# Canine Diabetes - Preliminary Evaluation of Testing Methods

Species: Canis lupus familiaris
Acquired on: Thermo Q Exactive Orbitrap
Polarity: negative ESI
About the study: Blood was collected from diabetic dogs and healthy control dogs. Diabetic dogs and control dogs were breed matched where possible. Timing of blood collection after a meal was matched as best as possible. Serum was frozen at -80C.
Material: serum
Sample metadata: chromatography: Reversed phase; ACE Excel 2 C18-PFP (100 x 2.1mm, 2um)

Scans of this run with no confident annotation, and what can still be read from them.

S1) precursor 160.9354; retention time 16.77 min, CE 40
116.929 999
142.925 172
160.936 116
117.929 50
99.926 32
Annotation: Likely inorganic or metal-containing ion. Estimated probability 0.80.

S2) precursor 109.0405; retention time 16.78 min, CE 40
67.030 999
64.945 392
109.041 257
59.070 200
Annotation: Ion formula probably C5H5N2O-. Estimated probability 0.54.
Peak assignments: 67.030 C3H3N2- (C2H2O lost) | 109.041 precursor
Chance of each structure for C5H6N2O [M-H]-: 1-Acetylimidazole, CC(=O)n1ccnc1 (30%) | not listed (70%)

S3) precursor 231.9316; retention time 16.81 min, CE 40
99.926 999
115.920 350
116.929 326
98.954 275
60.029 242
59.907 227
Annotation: Likely inorganic or metal-containing ion. Estimated probability 0.80.

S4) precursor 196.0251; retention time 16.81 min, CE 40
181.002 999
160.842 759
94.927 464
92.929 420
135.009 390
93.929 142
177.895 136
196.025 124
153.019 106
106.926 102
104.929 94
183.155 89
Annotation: C8H6NO5-; most likely C8H7NO5 as [M-H]-. No structure assigned. The spectrum may be mixed.

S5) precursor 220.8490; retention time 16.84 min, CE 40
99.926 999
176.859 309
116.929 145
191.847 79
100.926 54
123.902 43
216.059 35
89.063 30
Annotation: Likely inorganic or metal-containing ion. Estimated probability 0.80.

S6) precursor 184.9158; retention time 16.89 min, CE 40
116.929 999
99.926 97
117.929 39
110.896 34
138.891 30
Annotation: Likely inorganic or metal-containing ion. Estimated probability 0.80.

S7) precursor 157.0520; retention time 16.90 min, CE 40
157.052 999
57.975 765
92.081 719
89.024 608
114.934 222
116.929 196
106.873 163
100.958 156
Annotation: Ion formula C8H5N4-; adduct and structure open. This scan alone may not settle the call. Much of the strong signal is not assigned to this ion.

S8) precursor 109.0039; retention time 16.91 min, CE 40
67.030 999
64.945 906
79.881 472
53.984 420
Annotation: Likely inorganic or metal-containing ion. Estimated probability 0.65. The spectrum may be mixed.

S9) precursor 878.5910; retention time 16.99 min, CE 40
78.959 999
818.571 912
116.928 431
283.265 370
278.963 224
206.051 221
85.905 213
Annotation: A weak lead: PE 42:6, C47H82NO8P, [M+CH3COO]-. Estimated probability 0.57.
Peak assignments: 78.959 O3P- | 818.571 C47H81NO8P- (C2H4O2 lost)

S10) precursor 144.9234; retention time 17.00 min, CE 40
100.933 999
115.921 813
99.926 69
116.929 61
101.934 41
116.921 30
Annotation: Likely inorganic or metal-containing ion. Estimated probability 0.80.

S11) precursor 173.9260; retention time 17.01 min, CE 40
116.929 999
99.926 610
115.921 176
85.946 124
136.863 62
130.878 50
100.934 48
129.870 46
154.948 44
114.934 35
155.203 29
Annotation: Likely inorganic or metal-containing ion. Estimated probability 0.80.

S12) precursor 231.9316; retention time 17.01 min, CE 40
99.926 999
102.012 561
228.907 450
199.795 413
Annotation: Likely inorganic or metal-containing ion. Estimated probability 0.65.

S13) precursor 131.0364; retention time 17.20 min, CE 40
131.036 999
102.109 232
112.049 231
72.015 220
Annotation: Ion formula C6H3N4-; adduct and structure open. This scan alone may not settle the call.

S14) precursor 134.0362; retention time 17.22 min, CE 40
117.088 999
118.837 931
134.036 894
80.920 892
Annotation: Ion formula C6H4N3O-; adduct and structure open. This scan alone may not settle the call. Much of the strong signal is not assigned to this ion. The spectrum may be mixed.

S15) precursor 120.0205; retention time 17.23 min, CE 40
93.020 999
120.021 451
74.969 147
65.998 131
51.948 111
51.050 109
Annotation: Ion formula probably C5H2N3O-. This scan alone may not settle the call. The spectrum may be mixed.

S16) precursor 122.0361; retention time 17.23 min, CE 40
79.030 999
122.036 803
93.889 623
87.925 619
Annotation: Ion formula probably C5H4N3O-.

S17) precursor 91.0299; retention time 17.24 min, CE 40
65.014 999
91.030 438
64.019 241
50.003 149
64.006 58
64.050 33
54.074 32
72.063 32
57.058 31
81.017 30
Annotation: Ion formula probably C5H3N2-. Estimated probability 0.67.
Peak assignments: 50.003 C3N- (C2H3N lost) | 64.019 C4H2N- (HCN lost) | 65.014 C3HN2- (C2H2 lost) | 91.030 precursor
Chance of each structure for C5H4N2 [M-H]-: Pyrrole-2-carbonitrile, N#Cc1ccc[nH]1 (10%) | cyclopropane-1,1-dicarbonitrile, N#CC1(C#N)CC1 (4%) | 2-ethylidenepropanedinitrile, CC=C(C#N)C#N (4%) | not listed (82%)

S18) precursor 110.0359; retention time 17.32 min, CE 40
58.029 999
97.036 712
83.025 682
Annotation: C4H4N3O-; most likely C4H5N3O as [M-H]-. No structure assigned. The spectrum may be mixed.

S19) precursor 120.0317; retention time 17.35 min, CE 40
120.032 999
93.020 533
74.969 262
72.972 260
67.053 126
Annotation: C4H2N5-; most likely C4H3N5 as [M-H]-. No structure assigned.
